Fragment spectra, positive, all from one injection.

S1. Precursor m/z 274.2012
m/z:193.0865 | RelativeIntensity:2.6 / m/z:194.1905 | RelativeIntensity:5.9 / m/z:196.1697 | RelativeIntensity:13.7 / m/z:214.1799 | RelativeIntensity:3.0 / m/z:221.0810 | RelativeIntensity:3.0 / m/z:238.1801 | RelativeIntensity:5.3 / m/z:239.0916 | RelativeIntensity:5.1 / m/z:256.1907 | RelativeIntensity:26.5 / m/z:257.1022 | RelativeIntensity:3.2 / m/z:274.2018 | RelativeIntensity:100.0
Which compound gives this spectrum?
Likely formula C14H27NO4 ([M+H]+, ion C14H28NO4+). It comes off at 159 s.
Assigned peaks: 274.2018 precursor | 256.1907 C14H26NO3+ | 238.1801 C14H24NO2+ | 214.1799 C12H24NO2+ | 196.1697 C12H22NO+ | 194.1905 C13H24N+

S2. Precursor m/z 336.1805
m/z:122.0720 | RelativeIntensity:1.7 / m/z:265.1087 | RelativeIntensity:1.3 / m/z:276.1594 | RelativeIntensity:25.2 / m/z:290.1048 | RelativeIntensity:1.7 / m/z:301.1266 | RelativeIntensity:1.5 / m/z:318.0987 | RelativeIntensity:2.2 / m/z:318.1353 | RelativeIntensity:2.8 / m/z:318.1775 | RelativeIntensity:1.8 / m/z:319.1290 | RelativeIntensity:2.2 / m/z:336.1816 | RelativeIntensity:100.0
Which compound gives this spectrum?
Likely formula C18H25NO5 ([M+H]+, ion C18H26NO5+). It comes off at 168 s.
Assigned peaks: 336.1816 precursor | 276.1594 C16H22NO3+

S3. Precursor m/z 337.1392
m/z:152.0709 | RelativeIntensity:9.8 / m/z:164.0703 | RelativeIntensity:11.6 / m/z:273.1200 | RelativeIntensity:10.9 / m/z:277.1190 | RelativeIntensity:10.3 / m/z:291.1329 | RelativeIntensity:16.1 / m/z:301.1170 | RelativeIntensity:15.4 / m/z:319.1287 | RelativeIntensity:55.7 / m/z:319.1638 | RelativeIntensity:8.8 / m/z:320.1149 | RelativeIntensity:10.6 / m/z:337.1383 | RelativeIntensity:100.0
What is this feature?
Likely formula C16H20N2O6 ([M+H]+, ion C16H21N2O6+). It comes off at 172 s.
Assigned peaks: 337.1383 precursor | 319.1287 C16H19N2O5+ | 277.1190 C14H17N2O4+ | 164.0703 C9H10NO2+ | 152.0709 C8H10NO2+

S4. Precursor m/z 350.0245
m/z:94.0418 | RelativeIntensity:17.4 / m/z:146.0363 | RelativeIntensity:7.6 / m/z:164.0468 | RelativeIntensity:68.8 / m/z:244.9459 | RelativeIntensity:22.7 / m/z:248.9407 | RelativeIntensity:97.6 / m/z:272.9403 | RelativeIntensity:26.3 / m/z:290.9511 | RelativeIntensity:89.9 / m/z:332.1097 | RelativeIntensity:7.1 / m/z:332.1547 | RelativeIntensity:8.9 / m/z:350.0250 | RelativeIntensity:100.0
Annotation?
Losses from the precursor: C3H9N to 290.9511. Tentative formulas, best first: C16H13ClNO4S+ 0.14. It comes off at 176 s.

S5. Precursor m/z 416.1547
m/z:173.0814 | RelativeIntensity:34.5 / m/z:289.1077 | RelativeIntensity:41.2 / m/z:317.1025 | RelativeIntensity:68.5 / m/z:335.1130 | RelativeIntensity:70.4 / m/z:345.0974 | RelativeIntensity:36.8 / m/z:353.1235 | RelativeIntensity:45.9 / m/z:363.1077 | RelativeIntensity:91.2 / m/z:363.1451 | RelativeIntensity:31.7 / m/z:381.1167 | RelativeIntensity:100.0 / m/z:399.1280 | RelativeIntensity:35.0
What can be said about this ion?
Likely formula C18H22O10 ([M+NH4]+, ion C18H26NO10+). It comes off at 178 s.
Assigned peaks: 363.1077 C18H19O8+ | 353.1235 C17H21O8+ | 345.0974 C18H17O7+ | 335.1130 C17H19O7+ | 317.1025 C17H17O6+ | 289.1077 C16H17O5+ | 173.0814 C8H13O4+

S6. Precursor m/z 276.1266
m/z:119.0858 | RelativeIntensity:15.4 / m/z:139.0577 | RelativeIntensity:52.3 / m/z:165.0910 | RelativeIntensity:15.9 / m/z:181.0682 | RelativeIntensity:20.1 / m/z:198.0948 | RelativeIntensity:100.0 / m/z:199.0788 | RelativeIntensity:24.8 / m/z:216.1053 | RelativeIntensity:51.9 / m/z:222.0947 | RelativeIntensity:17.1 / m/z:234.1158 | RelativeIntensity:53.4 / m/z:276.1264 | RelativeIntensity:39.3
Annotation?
Likely formula C12H21NO4S ([M+H]+, ion C12H22NO4S+). It comes off at 180 s.
Assigned peaks: 276.1264 precursor | 234.1158 C10H20NO3S+ | 222.0947 C12H16NOS+ | 216.1053 C10H18NO2S+ | 199.0788 C10H15O2S+ | 198.0948 C10H16NOS+ | 181.0682 C10H13OS+ | 165.0910 C10H13O2+ | 139.0577 C8H11S+ | 119.0858 C9H11+

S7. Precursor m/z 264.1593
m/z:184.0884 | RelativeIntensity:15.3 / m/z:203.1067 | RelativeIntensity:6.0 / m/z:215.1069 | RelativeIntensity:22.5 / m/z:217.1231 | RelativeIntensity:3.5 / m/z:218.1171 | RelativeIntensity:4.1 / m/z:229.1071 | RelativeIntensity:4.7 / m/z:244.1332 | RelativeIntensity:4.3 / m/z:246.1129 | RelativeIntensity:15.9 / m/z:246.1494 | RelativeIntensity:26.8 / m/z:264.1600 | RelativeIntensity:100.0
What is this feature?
Likely formula C15H21NO3 ([M+H]+, ion C15H22NO3+). It comes off at 180 s.
Assigned peaks: 264.1600 precursor | 246.1494 C15H20NO2+ | 218.1171 C13H16NO2+ | 217.1231 C14H17O2+ | 215.1069 C14H15O2+ | 203.1067 C13H15O2+ | 184.0884 C13H12O+•

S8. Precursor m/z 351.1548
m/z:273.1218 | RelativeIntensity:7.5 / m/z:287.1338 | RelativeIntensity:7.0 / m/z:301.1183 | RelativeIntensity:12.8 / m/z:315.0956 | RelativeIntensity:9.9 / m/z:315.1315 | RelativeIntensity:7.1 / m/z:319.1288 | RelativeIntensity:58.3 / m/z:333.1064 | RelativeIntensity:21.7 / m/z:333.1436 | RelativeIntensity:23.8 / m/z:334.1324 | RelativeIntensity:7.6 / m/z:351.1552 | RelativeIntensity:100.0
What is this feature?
Tentative composition C17H23N2O6+. It comes off at 181 s.

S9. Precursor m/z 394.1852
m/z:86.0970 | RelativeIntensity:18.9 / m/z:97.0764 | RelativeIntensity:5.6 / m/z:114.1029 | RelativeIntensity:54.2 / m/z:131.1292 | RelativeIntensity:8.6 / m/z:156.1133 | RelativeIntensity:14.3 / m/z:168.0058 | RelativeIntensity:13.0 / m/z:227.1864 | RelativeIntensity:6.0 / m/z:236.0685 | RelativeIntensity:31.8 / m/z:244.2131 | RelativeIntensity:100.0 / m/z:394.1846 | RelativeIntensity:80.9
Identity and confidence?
Small ions: 156.1133 C7H14N3O+, 131.1292 C5H15N4+, 114.1029 C5H12N3+, 97.0764 C5H9N2+, 86.0970 C5H12N+. It comes off at 192 s.

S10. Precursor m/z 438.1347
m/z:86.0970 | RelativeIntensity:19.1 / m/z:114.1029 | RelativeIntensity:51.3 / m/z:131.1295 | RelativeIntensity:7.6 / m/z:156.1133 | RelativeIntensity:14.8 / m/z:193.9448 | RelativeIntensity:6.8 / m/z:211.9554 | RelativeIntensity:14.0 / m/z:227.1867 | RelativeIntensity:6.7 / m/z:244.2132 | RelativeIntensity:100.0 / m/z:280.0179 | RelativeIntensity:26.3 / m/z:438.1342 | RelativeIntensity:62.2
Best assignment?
Small ions: 156.1133 C7H14N3O+, 131.1295 C5H15N4+, 114.1029 C5H12N3+, 86.0970 C5H12N+. It comes off at 199 s.

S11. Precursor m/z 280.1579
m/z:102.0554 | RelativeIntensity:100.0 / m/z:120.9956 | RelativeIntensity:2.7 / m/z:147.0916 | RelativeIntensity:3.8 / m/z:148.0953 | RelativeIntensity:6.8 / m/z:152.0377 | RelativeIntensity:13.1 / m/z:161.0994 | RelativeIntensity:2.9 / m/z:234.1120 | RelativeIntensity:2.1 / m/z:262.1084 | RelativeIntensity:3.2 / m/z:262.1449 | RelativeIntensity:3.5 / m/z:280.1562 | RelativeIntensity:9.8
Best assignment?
Small ions: 102.0554 C4H8NO2+. Tentative formulas, best first: C12H26NO4S+ 0.27. It comes off at 199 s.

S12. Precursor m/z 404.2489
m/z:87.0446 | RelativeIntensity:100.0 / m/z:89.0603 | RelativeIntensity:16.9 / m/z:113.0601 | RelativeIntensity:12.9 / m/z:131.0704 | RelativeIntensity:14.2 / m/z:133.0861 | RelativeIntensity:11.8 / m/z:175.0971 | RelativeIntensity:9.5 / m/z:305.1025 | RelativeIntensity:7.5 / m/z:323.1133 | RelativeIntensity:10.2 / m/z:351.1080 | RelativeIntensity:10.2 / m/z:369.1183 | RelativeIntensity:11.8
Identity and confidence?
Tentative composition C16H38NO10+. Another ion of the same compound would help confirm this. It comes off at 200 s.
Assigned peaks: 175.0971 C8H15O4+ | 133.0861 C6H13O3+ | 131.0704 C6H11O3+ | 113.0601 C6H9O2+ | 89.0603 C4H9O2+ | 87.0446 C4H7O2+

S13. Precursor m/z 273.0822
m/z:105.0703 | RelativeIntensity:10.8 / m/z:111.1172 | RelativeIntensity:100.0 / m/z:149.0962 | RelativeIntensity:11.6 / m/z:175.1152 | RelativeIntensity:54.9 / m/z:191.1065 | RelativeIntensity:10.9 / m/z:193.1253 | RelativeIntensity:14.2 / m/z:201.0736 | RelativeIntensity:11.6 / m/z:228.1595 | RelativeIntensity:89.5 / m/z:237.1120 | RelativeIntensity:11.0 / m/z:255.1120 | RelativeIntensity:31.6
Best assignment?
Losses from the precursor: SO3 to 193.1253. It comes off at 200 s.

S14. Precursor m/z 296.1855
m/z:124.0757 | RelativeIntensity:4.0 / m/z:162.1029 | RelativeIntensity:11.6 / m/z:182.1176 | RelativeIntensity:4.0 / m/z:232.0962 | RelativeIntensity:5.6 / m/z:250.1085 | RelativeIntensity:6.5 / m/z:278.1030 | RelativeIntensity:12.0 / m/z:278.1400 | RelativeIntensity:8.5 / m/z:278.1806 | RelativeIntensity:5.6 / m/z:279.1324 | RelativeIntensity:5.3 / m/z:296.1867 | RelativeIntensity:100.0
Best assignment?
Tentative composition C16H26NO4+. It comes off at 201 s.

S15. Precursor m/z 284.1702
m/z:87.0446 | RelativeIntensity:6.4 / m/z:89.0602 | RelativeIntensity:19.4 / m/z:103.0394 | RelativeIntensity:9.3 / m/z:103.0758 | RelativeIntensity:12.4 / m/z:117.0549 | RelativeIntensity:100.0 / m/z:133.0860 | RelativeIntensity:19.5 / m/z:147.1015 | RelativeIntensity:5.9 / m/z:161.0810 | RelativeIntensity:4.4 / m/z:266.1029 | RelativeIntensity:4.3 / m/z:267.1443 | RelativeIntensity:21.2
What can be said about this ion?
Tentatively COC(=O)COCCOCCOCCOCCO (C11H22O7, [M+NH4]+). It comes off at 202 s.
Candidates for C11H22O7 [M+NH4]+, with the chance of each: COC(=O)COCCOCCOCCOCCO 67% | none of these 33%
Assigned peaks: 267.1443 C11H23O7+ | 147.1015 C7H15O3+ | 133.0860 C6H13O3+ | 117.0549 C5H9O3+ | 103.0758 C5H11O2+ | 103.0394 C4H7O3+ | 89.0602 C4H9O2+ | 87.0446 C4H7O2+

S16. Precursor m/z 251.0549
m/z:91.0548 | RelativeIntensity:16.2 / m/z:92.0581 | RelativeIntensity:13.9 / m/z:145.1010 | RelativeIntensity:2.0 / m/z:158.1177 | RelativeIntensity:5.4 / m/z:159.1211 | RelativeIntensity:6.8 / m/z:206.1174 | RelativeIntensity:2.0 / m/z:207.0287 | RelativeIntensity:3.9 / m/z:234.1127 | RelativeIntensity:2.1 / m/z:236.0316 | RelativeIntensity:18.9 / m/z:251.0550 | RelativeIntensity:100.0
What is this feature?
Likely formula C12H10O6 ([M+H]+, ion C12H11O6+). It comes off at 216 s.
Candidates for C12H10O6 [M+H]+, with the chance of each: Spinochrome M, COC1=CC(=O)c2c(O)cc(OC)c(O)c2C1=O 19% | none of these 81%
Assigned peaks: 251.0550 precursor | 236.0316 C11H8O6+• | 207.0287 C10H7O5+ | 91.0548 C7H7+

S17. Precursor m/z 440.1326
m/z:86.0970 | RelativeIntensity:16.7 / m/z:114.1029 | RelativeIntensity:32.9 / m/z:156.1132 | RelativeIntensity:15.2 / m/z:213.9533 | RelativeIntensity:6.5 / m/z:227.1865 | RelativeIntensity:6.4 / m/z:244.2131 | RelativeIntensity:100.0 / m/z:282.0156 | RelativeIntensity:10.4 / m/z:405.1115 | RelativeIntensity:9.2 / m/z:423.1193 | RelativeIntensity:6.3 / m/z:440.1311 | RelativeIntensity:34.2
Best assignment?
Small ions: 156.1132 C7H14N3O+, 114.1029 C5H12N3+, 86.0970 C5H12N+. It comes off at 219 s.

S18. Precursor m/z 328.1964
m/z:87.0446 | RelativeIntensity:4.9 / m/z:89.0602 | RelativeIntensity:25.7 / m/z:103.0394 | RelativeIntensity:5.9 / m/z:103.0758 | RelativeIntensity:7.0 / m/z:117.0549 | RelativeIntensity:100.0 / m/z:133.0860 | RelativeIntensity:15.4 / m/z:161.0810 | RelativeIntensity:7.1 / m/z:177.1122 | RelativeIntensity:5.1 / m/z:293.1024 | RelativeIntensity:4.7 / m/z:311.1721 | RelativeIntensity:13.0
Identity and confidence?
Tentatively COC(=O)COCCOCCOCCOCCOCCO or a related isomer (C13H26O8, [M+NH4]+). It comes off at 226 s.
Candidates for C13H26O8 [M+NH4]+, with the chance of each: COC(=O)COCCOCCOCCOCCOCCO 24% | none of these 76%
Assigned peaks: 177.1122 C8H17O4+ | 161.0810 C7H13O4+ | 133.0860 C6H13O3+ | 117.0549 C5H9O3+ | 103.0758 C5H11O2+ | 103.0394 C4H7O3+ | 89.0602 C4H9O2+ | 87.0446 C4H7O2+

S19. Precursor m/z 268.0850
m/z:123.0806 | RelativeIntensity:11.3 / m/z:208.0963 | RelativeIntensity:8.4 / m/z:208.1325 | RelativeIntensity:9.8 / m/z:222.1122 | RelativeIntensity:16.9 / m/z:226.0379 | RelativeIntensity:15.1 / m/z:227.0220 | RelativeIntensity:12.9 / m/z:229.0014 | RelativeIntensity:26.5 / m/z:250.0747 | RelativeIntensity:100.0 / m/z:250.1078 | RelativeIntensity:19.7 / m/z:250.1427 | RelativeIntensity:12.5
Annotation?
Reads as metal adduct ion. It comes off at 226 s.

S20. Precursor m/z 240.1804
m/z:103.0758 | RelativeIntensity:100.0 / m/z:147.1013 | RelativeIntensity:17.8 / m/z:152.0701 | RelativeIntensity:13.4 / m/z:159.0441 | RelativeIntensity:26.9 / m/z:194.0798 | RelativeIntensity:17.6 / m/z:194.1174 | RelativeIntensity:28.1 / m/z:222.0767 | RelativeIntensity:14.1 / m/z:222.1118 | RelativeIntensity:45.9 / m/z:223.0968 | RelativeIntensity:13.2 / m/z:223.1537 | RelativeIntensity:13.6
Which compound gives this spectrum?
Composition C10H26NO5+; not identified further. Another ion of the same compound would help confirm this. It comes off at 227 s.

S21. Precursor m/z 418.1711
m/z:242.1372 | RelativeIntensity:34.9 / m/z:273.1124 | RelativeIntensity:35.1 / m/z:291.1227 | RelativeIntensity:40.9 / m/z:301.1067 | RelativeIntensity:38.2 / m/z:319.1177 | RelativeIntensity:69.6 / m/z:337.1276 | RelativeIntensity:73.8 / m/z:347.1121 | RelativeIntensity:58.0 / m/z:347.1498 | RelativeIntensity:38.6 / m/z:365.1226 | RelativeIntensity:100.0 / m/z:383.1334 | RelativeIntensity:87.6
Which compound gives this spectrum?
Likely formula C18H24O10 ([M+NH4]+, ion C18H28NO10+). It comes off at 230 s.
Assigned peaks: 383.1334 C18H23O9+ | 319.1177 C17H19O6+ | 301.1067 C17H17O5+ | 291.1227 C16H19O5+ | 273.1124 C16H17O4+

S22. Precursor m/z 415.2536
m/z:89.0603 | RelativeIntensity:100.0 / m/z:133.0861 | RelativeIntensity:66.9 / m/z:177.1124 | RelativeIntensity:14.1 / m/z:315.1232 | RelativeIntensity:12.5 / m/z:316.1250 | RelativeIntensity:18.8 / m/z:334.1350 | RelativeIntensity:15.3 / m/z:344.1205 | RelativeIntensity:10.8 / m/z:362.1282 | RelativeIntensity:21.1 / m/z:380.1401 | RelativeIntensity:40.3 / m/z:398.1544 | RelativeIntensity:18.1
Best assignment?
Likely Nonaethylene glycol, OCCOCCOCCOCCOCCOCCOCCOCCOCCO or a close isomer (C18H38O10, [M+H]+). It comes off at 232 s.
Candidates for C18H38O10 [M+H]+, with the chance of each: Nonaethylene glycol, OCCOCCOCCOCCOCCOCCOCCOCCOCCO 35% | none of these 65%
Assigned peaks: 177.1124 C8H17O4+ | 133.0861 C6H13O3+ | 89.0603 C4H9O2+

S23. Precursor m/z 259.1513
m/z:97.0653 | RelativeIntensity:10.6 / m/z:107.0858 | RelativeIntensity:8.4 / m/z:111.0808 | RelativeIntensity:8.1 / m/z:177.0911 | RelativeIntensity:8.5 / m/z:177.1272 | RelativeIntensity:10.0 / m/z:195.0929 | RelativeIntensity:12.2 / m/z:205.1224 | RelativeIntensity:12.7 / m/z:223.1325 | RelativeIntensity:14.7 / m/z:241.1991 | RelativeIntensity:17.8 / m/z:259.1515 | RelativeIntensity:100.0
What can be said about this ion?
Small ions: 107.0858 C8H11+. It comes off at 236 s.

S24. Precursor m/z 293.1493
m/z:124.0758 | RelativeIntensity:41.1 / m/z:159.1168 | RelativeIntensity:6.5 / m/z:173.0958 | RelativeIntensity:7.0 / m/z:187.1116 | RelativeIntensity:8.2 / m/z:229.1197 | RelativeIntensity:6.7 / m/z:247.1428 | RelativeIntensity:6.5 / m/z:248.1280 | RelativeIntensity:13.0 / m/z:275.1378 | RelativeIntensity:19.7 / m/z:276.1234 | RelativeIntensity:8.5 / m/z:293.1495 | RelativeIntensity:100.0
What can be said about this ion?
Likely formula C15H20N2O4 ([M+H]+, ion C15H21N2O4+). It comes off at 240 s.
Assigned peaks: 293.1495 precursor | 276.1234 C15H18NO4+ | 248.1280 C14H18NO3+ | 229.1197 C10H17N2O4+ | 187.1116 C13H15O+ | 173.0958 C12H13O+ | 159.1168 C12H15+ | 124.0758 C7H10NO+

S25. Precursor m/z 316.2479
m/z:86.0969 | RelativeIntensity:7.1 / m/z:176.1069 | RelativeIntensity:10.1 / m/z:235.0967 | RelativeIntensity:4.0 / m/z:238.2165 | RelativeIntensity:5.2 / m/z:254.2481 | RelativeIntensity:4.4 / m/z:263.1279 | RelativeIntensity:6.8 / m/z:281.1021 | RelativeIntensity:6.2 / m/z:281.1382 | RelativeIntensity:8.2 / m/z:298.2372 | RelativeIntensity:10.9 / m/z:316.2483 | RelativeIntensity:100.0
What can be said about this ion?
Tentative composition C17H34NO4+. It comes off at 249 s.

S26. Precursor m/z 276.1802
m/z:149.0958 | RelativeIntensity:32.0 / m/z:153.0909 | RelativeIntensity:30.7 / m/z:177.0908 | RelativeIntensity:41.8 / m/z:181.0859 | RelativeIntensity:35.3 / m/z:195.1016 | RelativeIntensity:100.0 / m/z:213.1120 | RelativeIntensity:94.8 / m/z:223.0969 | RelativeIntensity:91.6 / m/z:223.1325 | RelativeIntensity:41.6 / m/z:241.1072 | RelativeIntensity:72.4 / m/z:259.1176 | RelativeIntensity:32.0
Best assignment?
Tentative composition C13H26NO5+. It comes off at 252 s.
Assigned peaks: 223.1325 C13H19O3+ | 213.1120 C11H17O4+ | 195.1016 C11H15O3+ | 181.0859 C10H13O3+ | 177.0908 C11H13O2+ | 149.0958 C10H13O+

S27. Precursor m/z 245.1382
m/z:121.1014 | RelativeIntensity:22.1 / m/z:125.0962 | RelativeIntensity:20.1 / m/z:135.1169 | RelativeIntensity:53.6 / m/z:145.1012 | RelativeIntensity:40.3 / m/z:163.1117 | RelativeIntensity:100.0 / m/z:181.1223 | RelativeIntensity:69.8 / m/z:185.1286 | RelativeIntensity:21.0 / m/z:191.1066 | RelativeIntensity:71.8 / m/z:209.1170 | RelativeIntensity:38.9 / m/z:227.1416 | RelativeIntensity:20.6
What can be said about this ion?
Losses from the precursor: 2 H2O to 209.1170, 3 H2O to 191.1066, CH2O2 + H2O to 181.1223. Small ions: 135.1169 C10H15+, 125.0962 C8H13O+, 121.1014 C9H13+. It comes off at 262 s.

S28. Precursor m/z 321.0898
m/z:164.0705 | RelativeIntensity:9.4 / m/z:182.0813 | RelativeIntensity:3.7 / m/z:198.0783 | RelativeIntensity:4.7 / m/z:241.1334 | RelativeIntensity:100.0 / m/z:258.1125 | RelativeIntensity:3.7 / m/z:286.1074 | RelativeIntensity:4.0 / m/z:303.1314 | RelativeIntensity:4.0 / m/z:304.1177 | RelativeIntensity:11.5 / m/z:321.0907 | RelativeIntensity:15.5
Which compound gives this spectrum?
Losses from the precursor: SO3 to 241.1334. Tentative formulas, best first: C15H17N2O4S+ 0.69. If right, neutral C15H16N2O4S, [M+H]+. Under C15H17N2O4S+: peaks explained: 241.1334 C15H17N2O+, 164.0705 C9H10NO2+. It comes off at 264 s.

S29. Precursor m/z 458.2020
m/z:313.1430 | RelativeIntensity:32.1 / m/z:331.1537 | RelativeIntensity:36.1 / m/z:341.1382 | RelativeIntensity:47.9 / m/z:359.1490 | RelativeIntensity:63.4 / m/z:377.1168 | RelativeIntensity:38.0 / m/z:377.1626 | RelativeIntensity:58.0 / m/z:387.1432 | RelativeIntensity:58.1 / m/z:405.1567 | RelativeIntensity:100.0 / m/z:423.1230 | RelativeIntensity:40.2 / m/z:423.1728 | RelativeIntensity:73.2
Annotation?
Likely formula C21H28O10 ([M+NH4]+, ion C21H32NO10+). It comes off at 267 s.
Assigned peaks: 359.1490 C20H23O6+ | 341.1382 C20H21O5+ | 331.1537 C19H23O5+

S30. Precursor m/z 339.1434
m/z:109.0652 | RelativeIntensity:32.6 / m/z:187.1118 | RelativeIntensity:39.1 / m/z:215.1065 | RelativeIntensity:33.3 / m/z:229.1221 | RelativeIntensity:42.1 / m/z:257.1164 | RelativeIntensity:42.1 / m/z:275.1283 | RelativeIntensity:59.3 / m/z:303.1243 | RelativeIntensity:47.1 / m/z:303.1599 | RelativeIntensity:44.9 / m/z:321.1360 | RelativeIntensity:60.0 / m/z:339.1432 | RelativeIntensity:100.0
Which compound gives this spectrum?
Likely formula C17H22O7 ([M+H]+, ion C17H23O7+). It comes off at 268 s.
Assigned peaks: 339.1432 precursor | 275.1283 C16H19O4+ | 229.1221 C15H17O2+ | 215.1065 C14H15O2+ | 187.1118 C13H15O+ | 109.0652 C7H9O+

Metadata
Source given for the study: environmental samples
Mass spectrometer: Q Exactive
Extract: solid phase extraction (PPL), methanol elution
Depth (m): 15
Setting: nearshore
Method: C18 reverse phase, Q Exactive
Material: seawater dissolved organic matter
Project: DOM samples from Aruba 2019
